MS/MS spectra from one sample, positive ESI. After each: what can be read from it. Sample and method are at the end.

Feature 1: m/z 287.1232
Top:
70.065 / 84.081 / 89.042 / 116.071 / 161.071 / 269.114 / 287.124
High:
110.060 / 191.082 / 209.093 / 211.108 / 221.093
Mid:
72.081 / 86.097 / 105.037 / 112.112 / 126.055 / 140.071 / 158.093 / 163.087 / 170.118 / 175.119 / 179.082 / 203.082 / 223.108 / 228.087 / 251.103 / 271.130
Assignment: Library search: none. Formula: undetermined. Mass differences fit H2O to 269.114, 2 H2O to 251.103, CH2O2 + H2O to 223.108. Low-mass fragments fit 158.093 C6H12N3O2+, 140.071 C7H10NO2+, 126.055 C6H8NO2+, 116.071 C5H10NO2+, 112.112 C7H14N+, 110.060 C6H8NO+, 86.097 C5H12N+, 84.081 C5H10N+, 72.081 C4H10N+, 70.065 C4H8N+. Possible markers: 86.097 (leucine or isoleucine immonium), 84.081 (lysine or pipecolate immonium), 70.065 (proline immonium). RT = 0.4 min

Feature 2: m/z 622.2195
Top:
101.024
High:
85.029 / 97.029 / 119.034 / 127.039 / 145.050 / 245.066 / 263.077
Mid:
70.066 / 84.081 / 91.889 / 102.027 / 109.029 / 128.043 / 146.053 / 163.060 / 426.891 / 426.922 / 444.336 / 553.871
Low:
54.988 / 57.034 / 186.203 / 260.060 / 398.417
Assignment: Ion C22H40NO19+, likely [M+NH4]+ of C22H36O19; structure open. (p = 0.83). RT = 0.4 min.
Peak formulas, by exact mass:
  57.034 = C3H5O+
  85.029 = C4H5O2+
  97.029 = C5H5O2+
  101.024 = C4H5O3+
  109.029 = C6H5O2+
  119.034 = C4H7O4+
  127.039 = C6H7O3+
  145.050 = C6H9O4+
  163.060 = C6H11O5+
  245.066 = C10H13O7+
  263.077 = C10H15O8+

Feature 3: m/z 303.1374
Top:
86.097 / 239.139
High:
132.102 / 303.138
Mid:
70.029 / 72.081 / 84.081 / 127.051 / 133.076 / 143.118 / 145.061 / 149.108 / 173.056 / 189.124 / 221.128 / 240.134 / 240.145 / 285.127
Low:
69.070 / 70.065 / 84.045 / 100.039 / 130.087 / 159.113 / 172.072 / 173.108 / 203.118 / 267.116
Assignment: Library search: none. Ranked ion formulas (unconfirmed): C13H23N2O4S+ (87% of fragment height). Top candidate: [M+H]+ of C13H22N2O4S. If C13H23N2O4S+: fragment formulas: 285.127 C13H21N2O3S+, 267.116 C13H19N2O2S+, 239.139 C12H19N2O3+, 221.128 C12H17N2O2+, 203.118 C12H15N2O+, 189.124 C8H17N2O3+, 173.056 C6H9N2O4+, 149.108 C9H13N2+, 145.061 C5H9N2O3+, 143.118 C7H15N2O+, 133.076 C8H9N2+, 132.102 C6H14NO2+, 130.087 C6H12NO2+, 127.051 C5H7N2O2+, 86.097 C5H12N+, 84.081 C5H10N+, 72.081 C4H10N+, 70.065 C4H8N+, 70.029 C3H4NO+. Mass differences fit H2O to 285.127. RT = 0.7 min

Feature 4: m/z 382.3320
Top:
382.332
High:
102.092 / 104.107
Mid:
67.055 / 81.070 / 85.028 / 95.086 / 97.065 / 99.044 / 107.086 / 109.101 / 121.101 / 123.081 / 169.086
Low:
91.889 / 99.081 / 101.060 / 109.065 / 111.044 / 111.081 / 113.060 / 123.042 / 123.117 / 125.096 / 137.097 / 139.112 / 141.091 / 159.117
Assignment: Tentative composition C23H44NO3+. This spectrum alone may not be enough to confirm it. (p = 0.58). RT = 4.6 min.
Peak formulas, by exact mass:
  67.055 = C5H7+
  81.070 = C6H9+
  85.028 = C4H5O2+
  95.086 = C7H11+
  97.065 = C6H9O+
  99.044 = C5H7O2+
  99.081 = C6H11O+
  101.060 = C5H9O2+
  107.086 = C8H11+
  109.065 = C7H9O+
  109.101 = C8H13+
  111.044 = C6H7O2+
  111.081 = C7H11O+
  113.060 = C6H9O2+
  123.117 = C9H15+
  125.096 = C8H13O+
  137.097 = C9H13O+
  139.112 = C9H15O+
  141.091 = C8H13O2+
  159.117 = C12H15+
  169.086 = C9H13O3+
  382.332 = C23H44NO3+ precursor

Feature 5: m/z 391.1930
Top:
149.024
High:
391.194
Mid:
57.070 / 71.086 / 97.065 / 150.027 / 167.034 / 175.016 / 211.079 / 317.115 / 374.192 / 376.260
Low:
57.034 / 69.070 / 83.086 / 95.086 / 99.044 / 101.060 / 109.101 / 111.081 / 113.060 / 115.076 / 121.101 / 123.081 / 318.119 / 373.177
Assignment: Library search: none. Formula: undetermined. Low-mass fragments fit 97.065 C6H9O+, 71.086 C5H11+, 57.070 C4H9+. RT = 4.7 min

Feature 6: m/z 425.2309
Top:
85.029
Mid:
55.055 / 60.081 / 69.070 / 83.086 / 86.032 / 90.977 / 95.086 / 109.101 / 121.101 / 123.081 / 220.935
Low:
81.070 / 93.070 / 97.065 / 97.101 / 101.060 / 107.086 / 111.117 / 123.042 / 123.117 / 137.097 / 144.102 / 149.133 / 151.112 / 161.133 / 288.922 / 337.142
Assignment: Tentative composition C21H38KO6+. This ion alone may not settle the call. (p = 0.64). RT = 5.2 min.
Peak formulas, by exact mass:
  55.055 = C4H7+
  69.070 = C5H9+
  81.070 = C6H9+
  83.086 = C6H11+
  85.029 = C4H5O2+
  95.086 = C7H11+
  109.101 = C8H13+
  137.097 = C9H13O+

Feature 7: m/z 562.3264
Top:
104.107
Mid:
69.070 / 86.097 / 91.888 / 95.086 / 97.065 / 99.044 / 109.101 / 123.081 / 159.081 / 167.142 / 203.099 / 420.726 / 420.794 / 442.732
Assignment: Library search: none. Formula: undetermined. Low-mass fragments fit 109.101 C8H13+, 104.107 C5H14NO+, 97.065 C6H9O+, 95.086 C7H11+, 86.097 C5H12N+, 69.070 C5H9+. Possible markers: 104.107 (choline), 86.097 (leucine or isoleucine immonium). RT = 5.8 min

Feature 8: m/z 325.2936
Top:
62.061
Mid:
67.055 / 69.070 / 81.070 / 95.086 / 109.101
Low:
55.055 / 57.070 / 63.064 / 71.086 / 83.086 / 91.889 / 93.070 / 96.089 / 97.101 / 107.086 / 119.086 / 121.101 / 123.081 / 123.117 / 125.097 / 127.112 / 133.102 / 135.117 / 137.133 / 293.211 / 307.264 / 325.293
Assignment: Tentatively the lipid NAE 18:2 (C20H37NO2, [M+H]+). What was isolated is the M+1 isotope of that ion. (p = 0.64). RT = 5.9 min

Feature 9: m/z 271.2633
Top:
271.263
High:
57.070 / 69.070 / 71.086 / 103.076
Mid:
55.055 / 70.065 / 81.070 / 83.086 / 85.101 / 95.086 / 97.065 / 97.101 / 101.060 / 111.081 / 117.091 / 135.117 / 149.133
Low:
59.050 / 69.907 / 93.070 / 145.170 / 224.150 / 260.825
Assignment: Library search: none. Formula: undetermined. Low-mass fragments fit 117.091 C6H13O2+, 103.076 C5H11O2+, 101.060 C5H9O2+, 97.101 C7H13+, 85.101 C6H13+, 83.086 C6H11+, 71.086 C5H11+, 70.065 C4H8N+, 69.070 C5H9+, 59.050 C3H7O+, 57.070 C4H9+, 55.055 C4H7+. RT = 7.6 min

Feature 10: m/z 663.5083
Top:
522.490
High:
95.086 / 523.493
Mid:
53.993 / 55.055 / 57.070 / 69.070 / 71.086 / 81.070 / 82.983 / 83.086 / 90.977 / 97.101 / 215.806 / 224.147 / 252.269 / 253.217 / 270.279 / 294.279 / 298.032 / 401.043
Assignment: Probably PE O-30:2, C35H68NO7P, as [M+NH4]+. (p = 0.85). RT = 8.3 min.
Peak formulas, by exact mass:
  55.055 = C4H7+
  57.070 = C4H9+
  69.070 = C5H9+
  71.086 = C5H11+
  81.070 = C6H9+
  83.086 = C6H11+
  95.086 = C7H11+
  97.101 = C7H13+
  252.269 = C17H34N+
  253.217 = C16H29O2+
  270.279 = C17H36NO+
  294.279 = C19H36NO+
  522.490 = C33H64NO3+

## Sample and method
Sample origin: Mus musculus
Mass spectrometer: Q Exactive
Study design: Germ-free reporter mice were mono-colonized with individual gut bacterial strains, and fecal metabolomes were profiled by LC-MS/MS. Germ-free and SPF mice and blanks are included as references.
Material: feces
Treatment: mono-colonized with Paraprevotella clara
Study: Mono-Colonized GF Reporter Mice
Keywords: Germ-free, Mouse
MassIVE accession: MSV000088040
